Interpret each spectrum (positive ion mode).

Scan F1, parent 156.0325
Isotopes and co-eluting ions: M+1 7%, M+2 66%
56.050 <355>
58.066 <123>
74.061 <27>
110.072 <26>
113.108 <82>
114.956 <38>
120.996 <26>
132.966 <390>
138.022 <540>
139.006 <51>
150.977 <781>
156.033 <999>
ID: C3H10NO4S+; most likely C3H9NO4S as [M+H]+. No structure assigned. RT 646 s. Collision energy 35.

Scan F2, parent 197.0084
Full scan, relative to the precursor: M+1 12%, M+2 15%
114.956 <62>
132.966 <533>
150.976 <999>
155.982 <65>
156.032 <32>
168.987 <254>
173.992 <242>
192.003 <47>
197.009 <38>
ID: Likely inorganic or metal-containing ion. RT 651 s. Collision energy 35.

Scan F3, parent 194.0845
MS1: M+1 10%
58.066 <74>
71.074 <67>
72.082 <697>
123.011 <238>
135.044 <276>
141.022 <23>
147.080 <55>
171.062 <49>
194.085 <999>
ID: Tentative composition C7H16NO3S+. RT 651 s. Collision energy 35.
Peaks:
  58.066 C3H8N+
  72.082 C4H10N+
  123.011 C3H7O3S+
  194.085 C7H16NO3S+ precursor

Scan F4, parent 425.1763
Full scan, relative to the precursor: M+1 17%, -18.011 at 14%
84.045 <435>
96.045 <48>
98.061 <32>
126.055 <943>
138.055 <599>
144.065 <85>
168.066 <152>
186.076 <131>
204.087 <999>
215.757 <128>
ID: Tentatively NAGOS-2, CC(=O)NC1C(O)OC(CO)C(OC2OC(CO)C(O)C(O)C2NC(C)=O)C1O or a related isomer (C16H28N2O11, [M+H]+). Class: Organooxygen compounds. RT 653 s. Collision energy 35.
Chance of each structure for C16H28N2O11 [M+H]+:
  NAGOS-2, CC(=O)NC1C(O)OC(CO)C(OC2OC(CO)C(O)C(O)C2NC(C)=O)C1O 0.35
  GlcpNAc-(1->3)-GalpNAc, CC(=O)NC1C(OC2C(O)C(CO)OC(O)C2NC(C)=O)OC(CO)C(O)C1O 0.20
  CC(=O)NC1C(O)OC(COC2OC(CO)C(O)C(O)C2NC(C)=O)C(O)C1O 0.05
  alpha-GalpNAc-(1->3)-GalfNAc, CC(=O)NC1C(OC2C(NC(C)=O)C(O)OC2C(O)CO)OC(CO)C(O)C1O 0.04
  not listed 0.36
Peaks:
  84.045 C4H6NO+
  96.045 C5H6NO+
  126.055 C6H8NO2+
  138.055 C7H8NO2+
  144.065 C6H10NO3+
  168.066 C8H10NO3+
  186.076 C8H12NO4+
  204.087 C8H14NO5+

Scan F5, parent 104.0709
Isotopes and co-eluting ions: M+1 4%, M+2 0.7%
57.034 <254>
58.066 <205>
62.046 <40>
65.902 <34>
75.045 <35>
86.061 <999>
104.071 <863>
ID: Likely 3-aminoisobutanoic acid, CC(CN)C(=O)O (C4H9NO2, [M+H]+). RT 648 s. Collision energy 35.
Chance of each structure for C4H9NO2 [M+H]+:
  3-aminoisobutanoic acid, CC(CN)C(=O)O 0.80
  not listed 0.20
Peaks:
  57.034 C3H5O+
  58.066 C3H8N+
  86.061 C4H8NO+
  104.071 C4H10NO2+ precursor

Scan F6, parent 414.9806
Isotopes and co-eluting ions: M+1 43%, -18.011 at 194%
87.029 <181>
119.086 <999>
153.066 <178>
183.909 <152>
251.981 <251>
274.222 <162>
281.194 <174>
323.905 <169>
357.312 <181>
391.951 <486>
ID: Low-mass fragments fit 153.066 C7H9N2O2+, 119.086 C9H11+. Formula: undetermined. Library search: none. RT 657 s. Collision energy 35.

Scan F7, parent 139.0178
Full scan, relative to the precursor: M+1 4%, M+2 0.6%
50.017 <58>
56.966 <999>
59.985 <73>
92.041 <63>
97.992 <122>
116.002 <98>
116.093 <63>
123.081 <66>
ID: Probably not a sample metabolite as such: calcium adduct ion, CaC4H7N2O+. This scan alone may not settle the call. RT 660 s. Collision energy 35.

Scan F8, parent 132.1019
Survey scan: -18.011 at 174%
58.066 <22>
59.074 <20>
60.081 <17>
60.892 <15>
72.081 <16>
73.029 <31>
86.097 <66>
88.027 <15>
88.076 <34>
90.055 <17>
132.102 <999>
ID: Tentative composition C6H14NO2+. RT 649 s. Collision energy 35.
Chance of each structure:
  CC(OC=O)[N+](C)(C)C as [M]+ (in silico) 0.07
  Beta-alanine betaine, C[N+](C)(C)CCC(=O)[O-] as [M+H]+ 0.05
  2-hydroxy-4,4-dimethylmorpholin-4-ium, C[N+]1(C)CCOC(O)C1 as [M]+ 0.04
  2-formyloxyethyl(trimethyl)azanium, C[N+](C)(C)CCOC=O as [M]+ 0.03
  (2-hydroxy-3-oxopropyl)-trimethylazanium, C[N+](C)(C)CC(O)C=O as [M]+ 0.03
  not listed 0.78
Peaks:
  58.066 C3H8N+
  60.081 C3H10N+
  72.081 C4H10N+
  73.029 C3H5O2+
  86.097 C5H12N+
  88.076 C4H10NO+
  90.055 C3H8NO2+
  132.102 C6H14NO2+ precursor

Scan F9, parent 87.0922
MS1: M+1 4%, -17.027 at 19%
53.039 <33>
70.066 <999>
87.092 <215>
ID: C4H11N2+; most likely C4H10N2 as [M+H]+. No structure assigned. RT 655 s. Collision energy 35.
Chance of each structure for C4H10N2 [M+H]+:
  2-methylprop-1-ene-1,1-diamine, CC(C)=C(N)N 0.11
  1-imino-2-methylpropan-2-amine, CC(C)(N)C=N 0.04
  but-3-ene-1,1-diamine, C=CCC(N)N 0.04
  2-(methylideneamino)propan-2-amine, C=NC(C)(C)N 0.04
  pyrrolidin-3-amine, NC1CCNC1 0.03
  not listed 0.74
Peaks:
  70.066 C4H8N+
  87.092 C4H11N2+ precursor

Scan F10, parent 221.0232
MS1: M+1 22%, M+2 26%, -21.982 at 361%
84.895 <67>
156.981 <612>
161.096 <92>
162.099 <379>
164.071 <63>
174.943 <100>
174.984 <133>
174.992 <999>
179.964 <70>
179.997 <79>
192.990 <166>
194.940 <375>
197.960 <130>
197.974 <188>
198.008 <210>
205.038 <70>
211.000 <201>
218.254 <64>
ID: Likely inorganic or metal-containing ion. This scan alone may not settle the call. RT 644 s. Collision energy 35.

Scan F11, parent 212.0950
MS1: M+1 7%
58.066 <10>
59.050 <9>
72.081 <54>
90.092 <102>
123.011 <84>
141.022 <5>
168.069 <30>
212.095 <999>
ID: Ion formula C7H18NO4S+; adduct and structure open. Class: Organic sulfonic acids and derivatives. RT 652 s. Collision energy 35.
Chance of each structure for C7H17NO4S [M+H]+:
  C[N+](C)(CCO)CCCS(=O)(=O)[O-] 0.30
  not listed 0.70
Peaks:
  58.066 C3H8N+
  59.050 C3H7O+
  72.081 C4H10N+
  90.092 C4H12NO+
  123.011 C3H7O3S+
  141.022 C3H9O4S+
  168.069 C5H14NO3S+
  212.095 C7H18NO4S+ precursor

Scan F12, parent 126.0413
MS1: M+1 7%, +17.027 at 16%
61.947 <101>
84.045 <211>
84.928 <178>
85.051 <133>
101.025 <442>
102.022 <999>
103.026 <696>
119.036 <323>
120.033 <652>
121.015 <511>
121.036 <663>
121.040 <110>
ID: Low-mass fragments fit 84.045 C4H6NO+. Commonly read as 84.045 (glutamate or glutamine fragment), though other structures fit. Formula: undetermined. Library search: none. RT 644 s. Collision energy 35.

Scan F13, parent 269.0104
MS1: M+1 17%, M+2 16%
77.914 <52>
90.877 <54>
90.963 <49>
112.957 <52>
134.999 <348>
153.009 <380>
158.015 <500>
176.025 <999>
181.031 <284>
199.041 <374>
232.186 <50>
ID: Likely metal adduct ion. RT 656 s. Collision energy 35.

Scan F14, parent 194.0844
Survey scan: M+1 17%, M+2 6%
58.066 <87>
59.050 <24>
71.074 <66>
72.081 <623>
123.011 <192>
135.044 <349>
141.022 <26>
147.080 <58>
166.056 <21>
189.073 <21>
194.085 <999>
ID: Tentative composition C7H16NO3S+. RT 661 s. Collision energy 35.
Peaks:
  58.066 C3H8N+
  72.081 C4H10N+
  123.011 C3H7O3S+
  194.085 C7H16NO3S+ precursor

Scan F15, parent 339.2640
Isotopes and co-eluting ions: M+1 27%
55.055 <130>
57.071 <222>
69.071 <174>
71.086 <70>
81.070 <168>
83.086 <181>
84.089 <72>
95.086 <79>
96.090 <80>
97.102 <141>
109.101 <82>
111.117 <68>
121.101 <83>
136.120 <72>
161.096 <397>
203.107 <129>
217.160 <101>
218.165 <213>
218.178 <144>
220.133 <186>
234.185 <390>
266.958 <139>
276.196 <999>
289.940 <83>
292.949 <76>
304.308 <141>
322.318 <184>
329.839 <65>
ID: Ranked ion formulas (unconfirmed): C19H35N2O3+ (score 0.73, explains 56%). If right, neutral C19H34N2O3, [M+H]+. Under C19H35N2O3+: assigned ions: 276.196 C17H26NO2+, 234.185 C15H24NO+, 161.096 C11H13O+, 121.101 C9H13+, 111.117 C8H15+, 109.101 C8H13+, 97.102 C7H13+, 95.086 C7H11+, 83.086 C6H11+, 81.070 C6H9+, 71.086 C5H11+, 69.071 C5H9+, 57.071 C4H9+, 55.055 C4H7+. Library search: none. RT 653 s. Collision energy 35.

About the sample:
MS platform: Q Exactive
Run type: standard
Material: standard mix of compounds in water
Method: HILIC positive mode DDA
Sample: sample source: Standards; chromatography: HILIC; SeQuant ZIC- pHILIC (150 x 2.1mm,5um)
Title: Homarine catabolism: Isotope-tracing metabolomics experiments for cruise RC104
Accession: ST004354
